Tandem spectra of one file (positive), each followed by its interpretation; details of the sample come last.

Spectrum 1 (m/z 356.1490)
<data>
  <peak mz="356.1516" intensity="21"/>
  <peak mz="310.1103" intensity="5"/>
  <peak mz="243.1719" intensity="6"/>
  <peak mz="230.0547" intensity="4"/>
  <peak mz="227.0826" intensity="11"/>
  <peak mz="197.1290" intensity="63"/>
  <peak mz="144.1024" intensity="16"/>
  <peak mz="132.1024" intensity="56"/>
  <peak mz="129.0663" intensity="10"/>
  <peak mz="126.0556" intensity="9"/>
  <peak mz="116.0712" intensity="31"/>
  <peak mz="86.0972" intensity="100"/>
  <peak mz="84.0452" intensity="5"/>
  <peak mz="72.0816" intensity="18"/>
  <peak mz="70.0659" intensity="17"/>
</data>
By mass alone: 144.1024 C7H14NO2+, 132.1024 C6H14NO2+, 129.0663 C5H9N2O2+, 126.0556 C6H8NO2+, 116.0712 C5H10NO2+, 86.0972 C5H12N+, 72.0816 C4H10N+, 70.0659 C4H8N+. Often a marker: 86.0972 (leucine or isoleucine immonium), 70.0659 (proline immonium); isomers are possible. RT 9.0 min.

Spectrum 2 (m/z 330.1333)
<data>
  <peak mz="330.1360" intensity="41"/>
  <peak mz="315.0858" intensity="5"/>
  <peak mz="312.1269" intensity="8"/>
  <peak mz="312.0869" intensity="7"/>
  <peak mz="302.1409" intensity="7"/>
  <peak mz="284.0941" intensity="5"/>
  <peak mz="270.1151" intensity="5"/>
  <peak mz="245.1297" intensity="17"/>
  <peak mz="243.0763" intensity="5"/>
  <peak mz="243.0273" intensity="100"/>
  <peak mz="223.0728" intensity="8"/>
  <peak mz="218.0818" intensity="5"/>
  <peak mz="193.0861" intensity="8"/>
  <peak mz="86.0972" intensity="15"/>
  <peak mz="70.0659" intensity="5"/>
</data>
Tentative composition C18H20NO5+. Another ion of the same compound would help confirm this. RT 9.0 min.

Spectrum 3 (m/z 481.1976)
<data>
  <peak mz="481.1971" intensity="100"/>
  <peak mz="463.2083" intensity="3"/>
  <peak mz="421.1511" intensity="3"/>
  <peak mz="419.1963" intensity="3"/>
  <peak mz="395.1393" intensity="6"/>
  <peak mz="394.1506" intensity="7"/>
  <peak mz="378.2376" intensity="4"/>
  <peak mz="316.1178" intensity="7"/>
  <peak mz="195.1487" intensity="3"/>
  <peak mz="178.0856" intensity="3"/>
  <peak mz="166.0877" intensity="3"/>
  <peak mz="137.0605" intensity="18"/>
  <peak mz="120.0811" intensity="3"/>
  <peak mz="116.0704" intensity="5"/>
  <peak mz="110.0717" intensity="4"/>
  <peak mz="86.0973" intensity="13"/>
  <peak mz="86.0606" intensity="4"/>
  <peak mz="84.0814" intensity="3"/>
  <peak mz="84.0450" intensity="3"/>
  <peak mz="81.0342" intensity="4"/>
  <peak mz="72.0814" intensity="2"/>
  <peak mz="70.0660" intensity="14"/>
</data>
By mass alone: 166.0877 C9H12NO2+, 137.0605 C8H9O2+, 120.0811 C8H10N+, 110.0717 C5H8N3+, 86.0973 C5H12N+, 86.0606 C4H8NO+, 84.0814 C5H10N+, 84.0450 C4H6NO+, 81.0342 C5H5O+, 72.0814 C4H10N+, 70.0660 C4H8N+. Often a marker: 120.0811 (phenylalanine immonium), 110.0717 (histidine immonium), 86.0973 (leucine or isoleucine immonium); isomers are possible. RT 9.0 min.

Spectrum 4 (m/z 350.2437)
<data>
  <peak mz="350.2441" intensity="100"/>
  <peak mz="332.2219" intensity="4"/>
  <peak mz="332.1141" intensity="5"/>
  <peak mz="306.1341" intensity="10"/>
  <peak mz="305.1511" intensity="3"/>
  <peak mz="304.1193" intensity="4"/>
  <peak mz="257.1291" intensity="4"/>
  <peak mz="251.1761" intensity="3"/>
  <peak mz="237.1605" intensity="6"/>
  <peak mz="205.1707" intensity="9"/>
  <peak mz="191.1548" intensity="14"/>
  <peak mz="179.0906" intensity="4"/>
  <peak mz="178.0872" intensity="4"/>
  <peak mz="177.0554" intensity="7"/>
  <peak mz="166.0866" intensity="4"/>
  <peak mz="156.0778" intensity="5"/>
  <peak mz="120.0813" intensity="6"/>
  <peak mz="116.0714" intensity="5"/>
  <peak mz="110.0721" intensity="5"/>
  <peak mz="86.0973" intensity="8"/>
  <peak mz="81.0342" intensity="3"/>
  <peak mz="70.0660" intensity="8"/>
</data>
By mass alone: 156.0778 C6H10N3O2+, 120.0813 C8H10N+, 116.0714 C5H10NO2+, 110.0721 C5H8N3+, 86.0973 C5H12N+, 81.0342 C5H5O+, 70.0660 C4H8N+. Often a marker: 120.0813 (phenylalanine immonium), 110.0721 (histidine immonium), 86.0973 (leucine or isoleucine immonium); isomers are possible. RT 9.0 min.

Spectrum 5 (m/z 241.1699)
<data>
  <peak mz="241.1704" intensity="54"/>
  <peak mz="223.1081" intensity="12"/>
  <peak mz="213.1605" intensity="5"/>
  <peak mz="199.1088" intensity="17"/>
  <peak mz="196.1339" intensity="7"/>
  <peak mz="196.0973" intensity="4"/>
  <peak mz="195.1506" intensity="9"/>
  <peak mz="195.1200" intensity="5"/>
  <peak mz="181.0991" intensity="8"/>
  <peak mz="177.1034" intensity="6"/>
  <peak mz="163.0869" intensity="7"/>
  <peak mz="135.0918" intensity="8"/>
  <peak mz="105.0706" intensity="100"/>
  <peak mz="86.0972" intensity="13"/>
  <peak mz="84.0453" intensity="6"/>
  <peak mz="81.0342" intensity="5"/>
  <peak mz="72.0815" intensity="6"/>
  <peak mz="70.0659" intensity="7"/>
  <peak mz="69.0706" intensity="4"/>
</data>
Tentative formulas, best first: C16H21N2+ 0.46. By mass alone: 135.0918 C8H11N2+, 105.0706 C8H9+, 86.0972 C5H12N+, 72.0815 C4H10N+, 70.0659 C4H8N+. RT 9.0 min.

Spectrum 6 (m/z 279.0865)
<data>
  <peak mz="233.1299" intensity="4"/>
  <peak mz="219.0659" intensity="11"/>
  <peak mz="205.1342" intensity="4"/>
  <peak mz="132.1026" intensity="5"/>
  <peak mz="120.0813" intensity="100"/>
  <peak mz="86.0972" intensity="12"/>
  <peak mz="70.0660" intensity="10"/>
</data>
Neutral losses: C2H4O2 to 219.0659. By mass alone: 132.1026 C6H14NO2+, 120.0813 C8H10N+, 86.0972 C5H12N+, 70.0660 C4H8N+. Often a marker: 120.0813 (phenylalanine immonium); isomers are possible. RT 9.0 min.

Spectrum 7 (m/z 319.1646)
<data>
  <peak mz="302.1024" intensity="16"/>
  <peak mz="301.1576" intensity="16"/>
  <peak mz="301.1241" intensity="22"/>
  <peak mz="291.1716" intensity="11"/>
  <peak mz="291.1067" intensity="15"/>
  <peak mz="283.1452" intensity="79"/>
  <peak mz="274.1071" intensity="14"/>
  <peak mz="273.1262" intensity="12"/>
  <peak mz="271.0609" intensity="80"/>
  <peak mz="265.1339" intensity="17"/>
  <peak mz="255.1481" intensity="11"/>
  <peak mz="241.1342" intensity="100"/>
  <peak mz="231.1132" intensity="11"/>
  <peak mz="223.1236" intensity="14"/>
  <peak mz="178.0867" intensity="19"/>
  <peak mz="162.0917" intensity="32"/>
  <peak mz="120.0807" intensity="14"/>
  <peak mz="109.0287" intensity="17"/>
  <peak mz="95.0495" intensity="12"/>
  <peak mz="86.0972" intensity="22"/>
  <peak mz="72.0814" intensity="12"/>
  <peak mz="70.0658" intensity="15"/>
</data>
Neutral losses: CO to 291.1716, 2 H2O to 283.1452, C2H7N to 274.1071, 3 H2O to 265.1339. By mass alone: 109.0287 C6H5O2+, 95.0495 C6H7O+, 86.0972 C5H12N+, 72.0814 C4H10N+, 70.0658 C4H8N+. Often a marker: 86.0972 (leucine or isoleucine immonium); isomers are possible. RT 9.0 min.

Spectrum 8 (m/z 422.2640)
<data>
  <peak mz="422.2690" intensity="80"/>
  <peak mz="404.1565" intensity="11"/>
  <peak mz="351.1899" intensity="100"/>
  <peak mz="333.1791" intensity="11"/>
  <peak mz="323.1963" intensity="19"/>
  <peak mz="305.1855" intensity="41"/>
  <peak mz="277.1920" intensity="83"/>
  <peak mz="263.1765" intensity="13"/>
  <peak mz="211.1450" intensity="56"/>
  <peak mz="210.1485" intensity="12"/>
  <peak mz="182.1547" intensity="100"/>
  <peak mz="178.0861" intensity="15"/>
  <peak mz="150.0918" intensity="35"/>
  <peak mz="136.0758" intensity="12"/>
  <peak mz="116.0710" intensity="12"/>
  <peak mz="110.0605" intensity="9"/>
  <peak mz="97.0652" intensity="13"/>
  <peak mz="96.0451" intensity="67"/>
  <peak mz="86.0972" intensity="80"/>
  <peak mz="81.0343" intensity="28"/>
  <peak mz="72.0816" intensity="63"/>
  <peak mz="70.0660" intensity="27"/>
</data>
By mass alone: 150.0918 C9H12NO+, 116.0710 C5H10NO2+, 110.0605 C6H8NO+, 97.0652 C6H9O+, 96.0451 C5H6NO+, 86.0972 C5H12N+, 81.0343 C5H5O+, 72.0816 C4H10N+, 70.0660 C4H8N+. Often a marker: 86.0972 (leucine or isoleucine immonium), 70.0660 (proline immonium); isomers are possible. RT 9.0 min.

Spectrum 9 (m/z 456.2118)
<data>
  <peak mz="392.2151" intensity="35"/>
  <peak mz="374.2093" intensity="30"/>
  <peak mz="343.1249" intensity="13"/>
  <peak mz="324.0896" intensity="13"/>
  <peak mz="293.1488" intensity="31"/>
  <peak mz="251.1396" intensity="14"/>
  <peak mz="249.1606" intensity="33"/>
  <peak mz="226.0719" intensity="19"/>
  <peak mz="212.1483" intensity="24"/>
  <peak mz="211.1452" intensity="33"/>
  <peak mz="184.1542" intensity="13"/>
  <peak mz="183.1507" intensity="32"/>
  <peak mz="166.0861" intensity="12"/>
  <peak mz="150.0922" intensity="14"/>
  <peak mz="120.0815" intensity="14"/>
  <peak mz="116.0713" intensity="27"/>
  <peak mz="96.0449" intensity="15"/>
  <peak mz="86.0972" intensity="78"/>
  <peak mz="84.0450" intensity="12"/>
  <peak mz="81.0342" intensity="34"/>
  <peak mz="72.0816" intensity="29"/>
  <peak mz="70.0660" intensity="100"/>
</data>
By mass alone: 150.0922 C9H12NO+, 120.0815 C8H10N+, 116.0713 C5H10NO2+, 96.0449 C5H6NO+, 86.0972 C5H12N+, 84.0450 C4H6NO+, 81.0342 C5H5O+, 72.0816 C4H10N+, 70.0660 C4H8N+. Often a marker: 86.0972 (leucine or isoleucine immonium), 70.0660 (proline immonium); isomers are possible. RT 9.0 min.

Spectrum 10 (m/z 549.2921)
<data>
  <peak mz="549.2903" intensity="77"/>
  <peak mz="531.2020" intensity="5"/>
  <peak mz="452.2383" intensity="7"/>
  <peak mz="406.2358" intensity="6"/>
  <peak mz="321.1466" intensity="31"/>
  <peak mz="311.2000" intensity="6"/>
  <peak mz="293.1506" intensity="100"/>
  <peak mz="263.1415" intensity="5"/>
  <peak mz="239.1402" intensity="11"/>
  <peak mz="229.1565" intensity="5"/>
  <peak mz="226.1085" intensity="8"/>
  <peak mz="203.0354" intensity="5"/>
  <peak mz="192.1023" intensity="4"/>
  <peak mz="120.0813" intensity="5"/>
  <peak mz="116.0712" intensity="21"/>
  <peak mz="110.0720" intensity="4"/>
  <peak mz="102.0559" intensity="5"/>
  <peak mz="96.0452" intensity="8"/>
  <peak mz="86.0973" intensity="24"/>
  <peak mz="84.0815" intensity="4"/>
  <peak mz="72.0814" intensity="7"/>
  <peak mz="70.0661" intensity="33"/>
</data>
Tentative formulas, best first: C27H41N4O8+ 0.09. By mass alone: 120.0813 C8H10N+, 116.0712 C5H10NO2+, 96.0452 C5H6NO+, 86.0973 C5H12N+, 72.0814 C4H10N+, 70.0661 C4H8N+. Often a marker: 86.0973 (leucine or isoleucine immonium), 70.0661 (proline immonium); isomers are possible. RT 9.0 min.

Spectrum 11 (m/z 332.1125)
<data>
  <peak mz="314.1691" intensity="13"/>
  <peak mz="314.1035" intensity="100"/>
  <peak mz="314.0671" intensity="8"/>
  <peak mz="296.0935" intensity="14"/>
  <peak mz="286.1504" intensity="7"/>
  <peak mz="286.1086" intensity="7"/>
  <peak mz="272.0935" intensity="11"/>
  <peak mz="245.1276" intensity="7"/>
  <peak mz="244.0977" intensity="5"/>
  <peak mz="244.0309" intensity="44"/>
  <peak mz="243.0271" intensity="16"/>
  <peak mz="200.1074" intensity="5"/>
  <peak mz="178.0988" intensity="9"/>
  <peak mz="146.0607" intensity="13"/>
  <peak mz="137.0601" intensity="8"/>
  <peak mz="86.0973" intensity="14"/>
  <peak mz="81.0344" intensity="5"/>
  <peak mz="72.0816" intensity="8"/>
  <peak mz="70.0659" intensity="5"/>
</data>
Ion C17H18NO6+, likely [M+H]+ of C17H17NO6; structure open. Estimated probability 0.83. RT 9.0 min.
Peak assignments: 70.0659 C4H8N+ | 72.0816 C4H10N+ | 81.0344 C5H5O+ | 86.0973 C5H12N+ | 137.0601 C8H9O2+ | 146.0607 C9H8NO+ | 200.1074 C13H14NO+ | 244.0977 C14H14NO3+ loss of C3H4O3 | 272.0935 C15H14NO4+ loss of C2H4O2 | 286.1086 C16H16NO4+ loss of CH2O2 | 296.0935 C17H14NO4+ loss of 2 H2O | 314.1035 C17H16NO5+ loss of H2O

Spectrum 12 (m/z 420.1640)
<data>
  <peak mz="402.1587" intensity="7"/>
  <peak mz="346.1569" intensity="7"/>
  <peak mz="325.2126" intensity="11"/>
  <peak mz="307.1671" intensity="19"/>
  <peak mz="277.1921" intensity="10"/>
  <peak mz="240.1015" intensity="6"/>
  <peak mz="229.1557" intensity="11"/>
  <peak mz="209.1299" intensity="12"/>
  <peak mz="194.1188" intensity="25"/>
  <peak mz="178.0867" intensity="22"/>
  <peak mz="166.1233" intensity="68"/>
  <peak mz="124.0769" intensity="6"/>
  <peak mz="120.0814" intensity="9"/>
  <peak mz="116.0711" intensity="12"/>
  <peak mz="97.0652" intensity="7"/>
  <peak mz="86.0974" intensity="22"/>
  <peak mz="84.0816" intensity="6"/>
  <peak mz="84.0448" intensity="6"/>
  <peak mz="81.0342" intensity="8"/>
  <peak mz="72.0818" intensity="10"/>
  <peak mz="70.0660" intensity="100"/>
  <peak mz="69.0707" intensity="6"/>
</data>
By mass alone: 166.1233 C10H16NO+, 120.0814 C8H10N+, 116.0711 C5H10NO2+, 97.0652 C6H9O+, 86.0974 C5H12N+, 84.0816 C5H10N+, 84.0448 C4H6NO+, 81.0342 C5H5O+, 70.0660 C4H8N+, 69.0707 C5H9+. Often a marker: 86.0974 (leucine or isoleucine immonium), 70.0660 (proline immonium); isomers are possible. RT 9.0 min.

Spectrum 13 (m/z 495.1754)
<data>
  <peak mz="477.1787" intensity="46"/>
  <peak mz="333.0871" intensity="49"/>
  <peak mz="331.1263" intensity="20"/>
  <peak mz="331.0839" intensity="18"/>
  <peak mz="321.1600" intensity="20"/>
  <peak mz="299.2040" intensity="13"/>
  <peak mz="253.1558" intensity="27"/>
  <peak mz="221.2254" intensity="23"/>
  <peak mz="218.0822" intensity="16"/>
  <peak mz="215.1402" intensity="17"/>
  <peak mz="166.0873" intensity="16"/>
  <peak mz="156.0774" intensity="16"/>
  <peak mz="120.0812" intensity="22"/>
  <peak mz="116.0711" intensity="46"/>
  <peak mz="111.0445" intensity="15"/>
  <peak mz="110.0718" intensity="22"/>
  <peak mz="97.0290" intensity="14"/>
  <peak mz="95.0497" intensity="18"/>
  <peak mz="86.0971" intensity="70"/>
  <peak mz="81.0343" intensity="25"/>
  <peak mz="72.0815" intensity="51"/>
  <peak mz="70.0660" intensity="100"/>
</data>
Tentative formulas, best first: C18H31N4O10S+ 0.18. By mass alone: 166.0873 C9H12NO2+, 156.0774 C6H10N3O2+, 120.0812 C8H10N+, 116.0711 C5H10NO2+, 111.0445 C6H7O2+, 110.0718 C5H8N3+, 97.0290 C5H5O2+, 95.0497 C6H7O+, 86.0971 C5H12N+, 81.0343 C5H5O+, 72.0815 C4H10N+, 70.0660 C4H8N+. Often a marker: 120.0812 (phenylalanine immonium), 110.0718 (histidine immonium), 86.0971 (leucine or isoleucine immonium); isomers are possible. RT 9.0 min.

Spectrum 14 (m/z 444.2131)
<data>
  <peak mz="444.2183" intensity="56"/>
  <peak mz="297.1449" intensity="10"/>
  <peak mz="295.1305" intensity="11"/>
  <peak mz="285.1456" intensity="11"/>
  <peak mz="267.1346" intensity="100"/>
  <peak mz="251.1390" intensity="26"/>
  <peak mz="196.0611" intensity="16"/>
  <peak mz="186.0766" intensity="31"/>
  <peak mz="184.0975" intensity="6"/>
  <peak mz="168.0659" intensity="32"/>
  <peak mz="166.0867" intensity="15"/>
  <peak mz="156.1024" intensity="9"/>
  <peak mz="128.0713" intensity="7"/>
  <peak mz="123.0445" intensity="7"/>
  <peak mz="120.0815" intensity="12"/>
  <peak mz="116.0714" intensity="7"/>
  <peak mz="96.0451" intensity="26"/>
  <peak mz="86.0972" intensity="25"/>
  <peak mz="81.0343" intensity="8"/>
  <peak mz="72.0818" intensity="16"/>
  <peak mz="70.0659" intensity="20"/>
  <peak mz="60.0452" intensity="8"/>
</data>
Tentative formulas, best first: C23H30N3O6+ 0.61. Top candidate: [M+H]+ of C23H29N3O6. Under C23H30N3O6+: main product ions: 297.1449 C14H21N2O5+, 295.1305 C14H19N2O5+, 285.1456 C13H21N2O5+, 267.1346 C13H19N2O4+, 196.0611 C9H10NO4+, 186.0766 C8H12NO4+, 184.0975 C9H14NO3+, 168.0659 C8H10NO3+, 166.0867 C9H12NO2+, 156.1024 C8H14NO2+, 128.0713 C6H10NO2+, 123.0445 C7H7O2+, 120.0815 C8H10N+, 116.0714 C5H10NO2+, 96.0451 C5H6NO+, 86.0972 C5H12N+, 81.0343 C5H5O+, 72.0818 C4H10N+, 70.0659 C4H8N+, 60.0452 C2H6NO+. RT 9.0 min.

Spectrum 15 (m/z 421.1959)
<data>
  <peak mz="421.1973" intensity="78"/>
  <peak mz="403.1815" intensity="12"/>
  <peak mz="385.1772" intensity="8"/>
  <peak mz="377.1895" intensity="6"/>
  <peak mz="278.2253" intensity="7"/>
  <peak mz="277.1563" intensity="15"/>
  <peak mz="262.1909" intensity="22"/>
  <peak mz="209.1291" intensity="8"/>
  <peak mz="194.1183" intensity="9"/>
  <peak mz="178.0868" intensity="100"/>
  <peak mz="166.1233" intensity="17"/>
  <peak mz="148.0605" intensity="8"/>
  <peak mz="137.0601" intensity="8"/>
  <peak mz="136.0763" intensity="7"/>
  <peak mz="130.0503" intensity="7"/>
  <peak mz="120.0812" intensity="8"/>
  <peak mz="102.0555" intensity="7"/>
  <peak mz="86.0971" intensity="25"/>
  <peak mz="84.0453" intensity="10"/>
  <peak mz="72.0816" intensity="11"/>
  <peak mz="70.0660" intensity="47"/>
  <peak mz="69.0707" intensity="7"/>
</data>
Tentative composition C21H29N2O7+. Another ion of the same compound would help confirm this. Estimated probability 0.53. RT 9.0 min.
Peak assignments: 69.0707 C5H9+ | 70.0660 C4H8N+ | 72.0816 C4H10N+ | 84.0453 C4H6NO+ | 86.0971 C5H12N+ | 102.0555 C4H8NO2+ | 120.0812 C8H10N+ | 130.0503 C5H8NO3+ | 136.0763 C8H10NO+ | 137.0601 C8H9O2+ | 148.0605 C5H10NO4+ | 166.1233 C10H16NO+ | 178.0868 C10H12NO2+ | 194.1183 C11H16NO2+ | 209.1291 C11H17N2O2+ | 277.1563 C15H21N2O3+ | 385.1772 C21H25N2O5+ loss of 2 H2O | 421.1973 C21H29N2O7+ precursor

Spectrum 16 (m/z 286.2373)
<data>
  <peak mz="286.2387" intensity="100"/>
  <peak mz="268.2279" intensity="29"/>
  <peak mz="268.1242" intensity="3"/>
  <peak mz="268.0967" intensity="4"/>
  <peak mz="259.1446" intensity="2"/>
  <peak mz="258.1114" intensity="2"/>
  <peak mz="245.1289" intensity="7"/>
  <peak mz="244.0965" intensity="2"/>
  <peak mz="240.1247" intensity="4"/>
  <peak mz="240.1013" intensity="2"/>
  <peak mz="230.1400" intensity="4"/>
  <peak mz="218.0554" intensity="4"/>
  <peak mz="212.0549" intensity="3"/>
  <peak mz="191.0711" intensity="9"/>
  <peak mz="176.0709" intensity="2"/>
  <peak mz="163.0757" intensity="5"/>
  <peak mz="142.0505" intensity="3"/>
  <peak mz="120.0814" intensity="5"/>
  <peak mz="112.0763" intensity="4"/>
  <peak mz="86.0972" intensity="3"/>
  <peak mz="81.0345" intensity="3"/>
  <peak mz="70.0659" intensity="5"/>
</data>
Neutral losses: H2O to 268.2279. By mass alone: 112.0763 C6H10NO+, 86.0972 C5H12N+, 81.0345 C5H5O+, 70.0659 C4H8N+. Often a marker: 70.0659 (proline immonium); isomers are possible. RT 9.0 min.

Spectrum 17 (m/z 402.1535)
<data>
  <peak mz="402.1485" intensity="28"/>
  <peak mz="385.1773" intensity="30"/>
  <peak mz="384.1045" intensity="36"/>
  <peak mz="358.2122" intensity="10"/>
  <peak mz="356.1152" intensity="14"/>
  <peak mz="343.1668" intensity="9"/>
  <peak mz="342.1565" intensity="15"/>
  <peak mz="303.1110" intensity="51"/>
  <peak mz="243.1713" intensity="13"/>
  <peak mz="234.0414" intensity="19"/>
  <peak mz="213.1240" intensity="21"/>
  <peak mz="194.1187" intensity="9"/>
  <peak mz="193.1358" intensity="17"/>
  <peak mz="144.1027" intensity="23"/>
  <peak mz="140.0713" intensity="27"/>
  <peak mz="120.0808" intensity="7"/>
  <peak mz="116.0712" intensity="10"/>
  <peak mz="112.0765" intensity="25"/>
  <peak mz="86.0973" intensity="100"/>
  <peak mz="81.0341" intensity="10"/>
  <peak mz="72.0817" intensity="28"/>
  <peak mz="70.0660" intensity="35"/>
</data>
By mass alone: 144.1027 C7H14NO2+, 140.0713 C7H10NO2+, 120.0808 C8H10N+, 116.0712 C5H10NO2+, 112.0765 C6H10NO+, 86.0973 C5H12N+, 81.0341 C5H5O+, 72.0817 C4H10N+, 70.0660 C4H8N+. Often a marker: 86.0973 (leucine or isoleucine immonium), 70.0660 (proline immonium); isomers are possible. RT 9.0 min.

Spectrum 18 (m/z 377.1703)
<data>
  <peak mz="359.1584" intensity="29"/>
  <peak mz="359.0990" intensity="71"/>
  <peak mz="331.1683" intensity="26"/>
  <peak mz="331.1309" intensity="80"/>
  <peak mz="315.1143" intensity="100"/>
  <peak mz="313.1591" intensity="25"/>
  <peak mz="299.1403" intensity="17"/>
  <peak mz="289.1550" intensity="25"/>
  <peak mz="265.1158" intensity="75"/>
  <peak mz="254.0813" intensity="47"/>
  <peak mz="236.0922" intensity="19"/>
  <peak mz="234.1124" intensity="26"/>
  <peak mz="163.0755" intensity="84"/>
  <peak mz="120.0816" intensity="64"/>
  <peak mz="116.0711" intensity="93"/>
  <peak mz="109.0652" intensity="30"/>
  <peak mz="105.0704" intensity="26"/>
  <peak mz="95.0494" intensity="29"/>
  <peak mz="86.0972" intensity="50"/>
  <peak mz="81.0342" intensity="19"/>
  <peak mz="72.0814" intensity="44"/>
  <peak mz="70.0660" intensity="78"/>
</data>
Ion C19H25N2O6+, likely [M+H]+ of C19H24N2O6; structure open. Estimated probability 0.82. RT 9.0 min.
Peak assignments: 70.0660 C4H8N+ | 72.0814 C4H10N+ | 81.0342 C5H5O+ | 86.0972 C5H12N+ | 95.0494 C6H7O+ | 105.0704 C8H9+ | 109.0652 C7H9O+ | 116.0711 C5H10NO2+ | 120.0816 C8H10N+ | 163.0755 C10H11O2+ | 236.0922 C12H14NO4+ | 289.1550 C16H21N2O3+ loss of C3H4O3 | 299.1403 C17H19N2O3+ loss of C2H6O3 | 331.1309 C17H19N2O5+ loss of C2H6O

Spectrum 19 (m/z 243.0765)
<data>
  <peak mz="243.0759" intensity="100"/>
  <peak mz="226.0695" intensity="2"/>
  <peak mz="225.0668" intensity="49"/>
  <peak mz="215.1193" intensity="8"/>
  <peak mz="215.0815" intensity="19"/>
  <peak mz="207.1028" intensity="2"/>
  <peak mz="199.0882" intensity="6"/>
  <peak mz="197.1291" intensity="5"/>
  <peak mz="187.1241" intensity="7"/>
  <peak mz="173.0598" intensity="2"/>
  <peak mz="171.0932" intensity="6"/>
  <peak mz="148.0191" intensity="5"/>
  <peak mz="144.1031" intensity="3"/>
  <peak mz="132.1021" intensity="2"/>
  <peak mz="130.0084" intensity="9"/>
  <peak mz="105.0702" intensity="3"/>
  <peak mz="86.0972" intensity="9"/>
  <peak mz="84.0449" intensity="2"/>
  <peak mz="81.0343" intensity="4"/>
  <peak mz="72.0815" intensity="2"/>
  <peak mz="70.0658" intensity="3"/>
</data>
Neutral losses: H2O to 225.0668, CO to 215.0815, CO2 to 199.0882. By mass alone: 171.0932 C11H11N2+, 105.0702 C8H9+, 86.0972 C5H12N+, 84.0449 C4H6NO+, 81.0343 C5H5O+, 70.0658 C4H8N+. Often a marker: 86.0972 (leucine or isoleucine immonium); isomers are possible. RT 9.0 min.

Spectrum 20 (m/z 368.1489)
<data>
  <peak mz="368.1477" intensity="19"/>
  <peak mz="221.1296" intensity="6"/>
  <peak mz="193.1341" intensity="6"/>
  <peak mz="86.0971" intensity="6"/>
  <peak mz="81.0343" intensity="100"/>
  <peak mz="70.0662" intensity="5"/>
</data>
By mass alone: 86.0971 C5H12N+, 81.0343 C5H5O+. RT 9.0 min.

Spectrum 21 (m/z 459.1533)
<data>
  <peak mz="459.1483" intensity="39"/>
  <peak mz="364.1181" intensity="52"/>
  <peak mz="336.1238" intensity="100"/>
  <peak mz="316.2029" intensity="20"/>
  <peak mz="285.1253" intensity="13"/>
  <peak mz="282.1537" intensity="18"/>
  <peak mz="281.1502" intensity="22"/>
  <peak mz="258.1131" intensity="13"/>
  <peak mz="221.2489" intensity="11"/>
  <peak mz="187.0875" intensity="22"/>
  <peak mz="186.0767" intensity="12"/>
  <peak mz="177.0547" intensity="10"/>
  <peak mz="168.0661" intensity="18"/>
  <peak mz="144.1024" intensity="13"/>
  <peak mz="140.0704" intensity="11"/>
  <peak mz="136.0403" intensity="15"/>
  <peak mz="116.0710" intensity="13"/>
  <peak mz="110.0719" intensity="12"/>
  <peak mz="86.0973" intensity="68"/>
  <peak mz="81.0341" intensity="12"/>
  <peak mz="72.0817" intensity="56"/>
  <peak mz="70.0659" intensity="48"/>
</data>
By mass alone: 168.0661 C8H10NO3+, 144.1024 C7H14NO2+, 116.0710 C5H10NO2+, 110.0719 C5H8N3+, 86.0973 C5H12N+, 81.0341 C5H5O+, 72.0817 C4H10N+, 70.0659 C4H8N+. Often a marker: 86.0973 (leucine or isoleucine immonium), 70.0659 (proline immonium); isomers are possible. RT 9.0 min.

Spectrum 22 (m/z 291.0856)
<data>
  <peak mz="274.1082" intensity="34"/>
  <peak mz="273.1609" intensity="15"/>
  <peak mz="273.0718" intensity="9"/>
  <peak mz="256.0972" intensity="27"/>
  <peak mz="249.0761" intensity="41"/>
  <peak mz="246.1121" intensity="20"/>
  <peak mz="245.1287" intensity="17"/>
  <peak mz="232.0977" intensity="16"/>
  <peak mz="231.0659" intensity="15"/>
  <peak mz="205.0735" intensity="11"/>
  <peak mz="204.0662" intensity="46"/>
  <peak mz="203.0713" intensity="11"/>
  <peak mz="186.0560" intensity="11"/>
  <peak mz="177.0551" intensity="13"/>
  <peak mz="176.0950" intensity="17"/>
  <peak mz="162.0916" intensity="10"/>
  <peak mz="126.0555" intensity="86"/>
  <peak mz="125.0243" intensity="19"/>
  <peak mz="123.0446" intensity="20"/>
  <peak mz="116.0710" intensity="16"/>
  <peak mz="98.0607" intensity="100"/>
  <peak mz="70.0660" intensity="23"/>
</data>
Neutral losses: C2H2O to 249.0761, C2H4O2 to 231.0659. By mass alone: 126.0555 C6H8NO2+, 125.0243 C6H5O3+, 123.0446 C7H7O2+, 116.0710 C5H10NO2+, 98.0607 C5H8NO+, 70.0660 C4H8N+. Often a marker: 70.0660 (proline immonium); isomers are possible. RT 9.0 min.

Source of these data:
Source given for the study: cereal vinegar sediment (food)
Acquired on: Q Exactive HF-X
Preparation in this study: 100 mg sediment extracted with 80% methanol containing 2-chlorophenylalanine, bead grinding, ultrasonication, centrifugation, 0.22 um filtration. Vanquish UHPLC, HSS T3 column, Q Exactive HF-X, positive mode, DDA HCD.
Method: positive mode, HSS T3, Q Exactive HF-X
Extract: 80% methanol
Material: cereal vinegar sediment
Study: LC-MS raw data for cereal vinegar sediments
